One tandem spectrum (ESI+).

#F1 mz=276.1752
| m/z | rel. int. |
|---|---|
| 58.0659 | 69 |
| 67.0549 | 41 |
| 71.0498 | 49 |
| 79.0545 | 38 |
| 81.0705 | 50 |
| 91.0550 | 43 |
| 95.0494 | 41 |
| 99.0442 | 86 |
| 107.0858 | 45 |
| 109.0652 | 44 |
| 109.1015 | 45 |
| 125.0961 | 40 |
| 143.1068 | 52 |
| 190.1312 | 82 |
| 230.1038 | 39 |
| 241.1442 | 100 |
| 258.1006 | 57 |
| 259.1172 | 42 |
Fragments with one fitting formula: 109.1015 C8H13+, 91.0550 C7H7+, 81.0705 C6H9+, 79.0545 C6H7+, 71.0498 C4H7O+, 67.0549 C5H7+, 58.0659 C3H8N+. No formula scored well. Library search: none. Eluted at 3.2 min.

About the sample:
Source given for the study: chemicals
Instrument: Q Exactive Plus
Material: carnitine
Dose: 1 uM
Time: 45 min
Setting: Bench surface
Title: Swabbing Project Massive Documents data
Accession: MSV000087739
